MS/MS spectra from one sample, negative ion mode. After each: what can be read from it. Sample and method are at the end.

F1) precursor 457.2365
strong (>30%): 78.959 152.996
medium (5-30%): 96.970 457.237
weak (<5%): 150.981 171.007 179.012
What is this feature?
Tentatively the lipid LPA 20:4 (C23H39O7P, [M-H]-). Confidence 0.60. It comes off at 2.4 min. Energy setting: 40.
Annotated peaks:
- 78.959 O3P-
- 96.970 H2O4P-
- 152.996 C3H6O5P-
- 457.237 precursor

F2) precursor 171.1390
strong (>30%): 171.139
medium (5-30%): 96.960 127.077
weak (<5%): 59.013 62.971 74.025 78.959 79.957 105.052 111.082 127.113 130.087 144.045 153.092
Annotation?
Ion formula probably C10H19O2-. This spectrum alone may not be enough to confirm it. It comes off at 2.4 min. Energy setting: 40.

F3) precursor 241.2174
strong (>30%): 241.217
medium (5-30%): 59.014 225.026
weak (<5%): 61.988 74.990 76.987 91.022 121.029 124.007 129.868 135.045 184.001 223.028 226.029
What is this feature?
Ion formula C15H29O2-; adduct and structure open. Possibly formed in the source. It comes off at 2.4 min. Energy setting: 40.

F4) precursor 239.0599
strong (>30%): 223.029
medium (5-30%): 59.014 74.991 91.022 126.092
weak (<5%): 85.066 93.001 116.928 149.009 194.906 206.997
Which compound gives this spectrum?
Formula candidates: C8H15O6S-, score 0.78. Top candidate: [M-H]- of C8H16O6S. If C8H15O6S-: fragments: 223.029 C7H11O6S-, 91.022 C3H7OS-, 74.991 C2H3OS-, 59.014 C2H3O2-. It comes off at 2.4 min. Energy setting: 40.

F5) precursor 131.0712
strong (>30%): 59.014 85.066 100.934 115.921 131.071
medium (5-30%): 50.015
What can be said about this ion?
Ion formula probably C6H11O3-. The spectrum may be mixed. It comes off at 2.5 min. Energy setting: 40.

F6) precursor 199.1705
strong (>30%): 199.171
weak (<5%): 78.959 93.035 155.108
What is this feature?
C12H23O2-; most likely C12H24O2 as [M-H]-. No structure assigned. It comes off at 2.4 min. Energy setting: 40.

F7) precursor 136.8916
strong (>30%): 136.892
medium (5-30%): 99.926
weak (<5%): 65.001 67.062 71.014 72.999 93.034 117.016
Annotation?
No confident match or formula. It comes off at 2.4 min. Energy setting: 40.

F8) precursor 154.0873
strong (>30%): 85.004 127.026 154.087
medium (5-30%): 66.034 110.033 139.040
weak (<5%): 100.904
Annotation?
Ion formula C8H12NO2-; adduct and structure open. Another ion of the same compound would help confirm this. It comes off at 2.4 min. Energy setting: 40.

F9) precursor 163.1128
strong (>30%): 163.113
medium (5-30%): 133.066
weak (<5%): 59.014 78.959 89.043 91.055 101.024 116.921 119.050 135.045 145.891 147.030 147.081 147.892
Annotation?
Ion formula C11H15O-; adduct and structure open. Possibly formed in the source. It comes off at 2.5 min. Energy setting: 40.

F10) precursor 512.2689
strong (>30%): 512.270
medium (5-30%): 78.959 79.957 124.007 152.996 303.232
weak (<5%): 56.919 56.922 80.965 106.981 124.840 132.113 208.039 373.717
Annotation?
C26H42NO7S-; most likely C26H43NO7S as [M-H]-. No structure assigned. Likely class: Steroids and steroid derivatives. Confidence 0.83. It comes off at 2.5 min. Energy setting: 40.
Structure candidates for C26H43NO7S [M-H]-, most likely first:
- 7-oxo-taurodeoxycholate, CC(CCC(=O)NCCS(=O)(=O)O)C1CCC2C3C(=O)CC4CC(O)CCC4(C)C3CC(O)C12C: 35%
- CC(C=CC(=O)NCCS(=O)(=O)O)C1CCC2C3C(O)C(O)C4CC(O)CCC4(C)C3CCC12C: 16%
- not listed: 49%
Annotated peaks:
- 80.965 HO3S-
- 106.981 C2H3O3S-
- 124.007 C2H6NO3S-
- 303.232 C20H31O2-
- 512.270 precursor

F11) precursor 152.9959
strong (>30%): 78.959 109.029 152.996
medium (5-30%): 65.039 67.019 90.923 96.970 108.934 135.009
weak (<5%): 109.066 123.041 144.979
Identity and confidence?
Ion formula C3H6O5P-; adduct and structure open. Possibly formed in the source. It comes off at 2.4 min. Energy setting: 40.

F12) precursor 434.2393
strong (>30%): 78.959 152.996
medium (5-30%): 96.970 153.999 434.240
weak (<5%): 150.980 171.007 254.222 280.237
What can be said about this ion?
Probably LPA 18:2, C21H39O7P, as [M-H]-. The selected precursor is its M+1 isotope peak. Confidence 0.71. It comes off at 2.4 min. Energy setting: 40.

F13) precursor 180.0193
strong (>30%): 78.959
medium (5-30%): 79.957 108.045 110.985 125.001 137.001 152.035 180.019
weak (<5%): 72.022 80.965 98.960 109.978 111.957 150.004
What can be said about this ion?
Reads as inorganic or metal-containing ion. Confidence 0.80. It comes off at 2.5 min. Energy setting: 40.

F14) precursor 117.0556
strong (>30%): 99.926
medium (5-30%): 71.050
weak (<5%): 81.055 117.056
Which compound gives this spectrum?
Ion formula probably C5H9O3-. A better scan would help confirm this. The spectrum may be mixed. It comes off at 2.5 min. Energy setting: 40.

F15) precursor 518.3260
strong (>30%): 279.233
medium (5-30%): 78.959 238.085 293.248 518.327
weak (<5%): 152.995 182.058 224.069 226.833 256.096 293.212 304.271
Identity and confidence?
Tentatively the lipid LPC 18:2 (C26H50NO7P, [M-H]-). Confidence 0.65. It comes off at 2.4 min. Energy setting: 40.
Annotated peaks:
- 78.959 O3P-
- 238.085 C8H17NO5P-
- 279.233 C18H31O2-
- 293.248 C19H33O2-
- 518.327 precursor

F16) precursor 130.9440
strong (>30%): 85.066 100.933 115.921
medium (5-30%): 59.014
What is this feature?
Reads as inorganic or metal-containing ion. Confidence 0.80. It comes off at 2.4 min. Energy setting: 40.

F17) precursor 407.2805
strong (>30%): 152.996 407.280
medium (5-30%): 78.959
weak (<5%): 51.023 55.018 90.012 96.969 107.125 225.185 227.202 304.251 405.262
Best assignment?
Ion formula probably C24H39O5-. It comes off at 2.4 min. Energy setting: 40.

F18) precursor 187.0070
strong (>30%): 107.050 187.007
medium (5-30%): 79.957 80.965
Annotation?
[M-H]- of C7H8O4S, probably p-Cresol sulfate, Cc1ccc(OS(=O)(=O)O)cc1. Likely class: Organic sulfuric acids and derivatives. Confidence 0.74. It comes off at 2.4 min. Energy setting: 40.
Structure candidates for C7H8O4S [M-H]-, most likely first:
- p-Cresol sulfate, Cc1ccc(OS(=O)(=O)O)cc1: 74%
- o-cresol sulfate, Cc1ccccc1OS(=O)(=O)O: 5%
- not listed: 21%
Annotated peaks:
- 80.965 HO3S-
- 107.050 C7H7O- loss of SO3
- 187.007 precursor

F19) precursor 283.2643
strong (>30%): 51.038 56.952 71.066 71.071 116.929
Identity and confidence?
Ion formula probably C18H35O2-. Some main peaks are unassigned, so the spectrum may be mixed. It comes off at 2.4 min. Energy setting: 40.

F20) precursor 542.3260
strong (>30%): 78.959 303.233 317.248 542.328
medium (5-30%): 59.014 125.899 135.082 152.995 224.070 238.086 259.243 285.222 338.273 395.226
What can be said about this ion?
C28H49NO7P-; most likely C28H50NO7P as [M-H]-. No structure assigned. Likely class: Glycerophospholipids. Confidence 0.91. It comes off at 2.4 min. Energy setting: 40.
Annotated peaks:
- 59.014 C2H3O2-
- 78.959 O3P-
- 135.082 C9H11O-
- 152.995 C3H6O5P-
- 224.070 C7H15NO5P-
- 259.243 C19H31-
- 285.222 C20H29O-
- 303.233 C20H31O2-
- 317.248 C21H33O2-
- 542.328 precursor

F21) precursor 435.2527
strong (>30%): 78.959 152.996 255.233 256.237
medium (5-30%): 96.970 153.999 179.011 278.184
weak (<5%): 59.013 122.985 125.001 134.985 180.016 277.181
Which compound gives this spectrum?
Ion formula probably C21H40O7P-. Confidence 0.82. It comes off at 2.5 min. Energy setting: 40.
Annotated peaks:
- 59.013 C2H3O2-
- 78.959 O3P-
- 96.970 H2O4P-
- 152.996 C3H6O5P-
- 179.011 C5H8O5P-
- 255.233 C16H31O2-

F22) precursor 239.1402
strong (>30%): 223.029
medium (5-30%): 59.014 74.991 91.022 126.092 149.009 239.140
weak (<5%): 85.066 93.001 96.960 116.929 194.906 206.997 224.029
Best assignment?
Not annotated. The spectrum may be mixed. It comes off at 2.4 min. Energy setting: 40.

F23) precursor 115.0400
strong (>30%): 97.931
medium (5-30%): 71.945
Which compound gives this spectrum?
Ion formula C5H7O3-; adduct and structure open. A better scan would help confirm this. The spectrum may be mixed. It comes off at 2.4 min. Energy setting: 40.

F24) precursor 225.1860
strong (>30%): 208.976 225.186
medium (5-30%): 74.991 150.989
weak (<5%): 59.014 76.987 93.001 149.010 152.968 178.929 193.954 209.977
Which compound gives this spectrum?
Ion formula C14H25O2-; adduct and structure open. It comes off at 2.4 min. Energy setting: 40.

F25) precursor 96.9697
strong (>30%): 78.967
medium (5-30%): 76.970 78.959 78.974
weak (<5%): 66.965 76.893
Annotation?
Reads as inorganic or metal-containing ion. Confidence 0.80. It comes off at 2.4 min. Energy setting: 40.

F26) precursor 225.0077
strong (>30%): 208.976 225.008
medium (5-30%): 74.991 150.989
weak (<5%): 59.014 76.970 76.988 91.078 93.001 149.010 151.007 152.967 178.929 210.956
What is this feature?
Formula candidates: C6H9O7S-, score 0.86. Top candidate: [M-H]- of C6H10O7S. If C6H9O7S-: fragments: 208.976 C5H5O7S-, 150.989 C3H3O7-, 74.991 C2H3OS-. The spectrum may be mixed. It comes off at 2.5 min. Energy setting: 40.

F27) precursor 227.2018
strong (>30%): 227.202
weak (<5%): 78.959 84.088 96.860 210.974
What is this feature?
Ion formula probably C14H27O2-. It comes off at 2.4 min. Energy setting: 40.

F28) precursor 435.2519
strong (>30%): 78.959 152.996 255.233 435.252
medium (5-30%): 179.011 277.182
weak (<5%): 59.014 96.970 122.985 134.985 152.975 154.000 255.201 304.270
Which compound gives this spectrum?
C21H40O7P-; most likely C21H41O7P as [M-H]-. No structure assigned. Likely class: Glycerophospholipids. Confidence 0.98. It comes off at 2.4 min. Energy setting: 40.
Annotated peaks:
- 59.014 C2H3O2-
- 78.959 O3P-
- 96.970 H2O4P-
- 152.996 C3H6O5P-
- 179.011 C5H8O5P-
- 255.233 C16H31O2-
- 435.252 precursor

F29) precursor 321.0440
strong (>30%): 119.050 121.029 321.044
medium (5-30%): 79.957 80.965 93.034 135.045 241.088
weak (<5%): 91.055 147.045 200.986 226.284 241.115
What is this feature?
[M-H]- of C15H14O6S; a weak lead is O=S(=O)(O)Oc1ccc(C2COc3cc(O)ccc3C2)cc1 or something close to it. Confidence 0.52. It comes off at 2.4 min. Energy setting: 40.
Structure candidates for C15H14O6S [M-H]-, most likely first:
- O=S(=O)(O)Oc1ccc(C2COc3cc(O)ccc3C2)cc1: 29%
- O=S(=O)(O)Oc1ccc(C2CCc3ccc(O)cc3O2)cc1 (in silico): 3%
- not listed: 68%
Annotated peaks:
- 80.965 HO3S-
- 93.034 C6H5O-
- 119.050 C8H7O-
- 121.029 C7H5O2-
- 135.045 C8H7O2-
- 147.045 C9H7O2-
- 241.088 C15H13O3- loss of SO3
- 321.044 precursor

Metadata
Acquired on: Thermo Q Exactive HF-X Orbitrap
Sample: run type: pooled QC; method: negative ion data-dependent MS/MS; material: Blood (serum); chromatography: HILIC; SeQuant ZIC- pHILIC (150 x 2.1mm,5um)
Dataset: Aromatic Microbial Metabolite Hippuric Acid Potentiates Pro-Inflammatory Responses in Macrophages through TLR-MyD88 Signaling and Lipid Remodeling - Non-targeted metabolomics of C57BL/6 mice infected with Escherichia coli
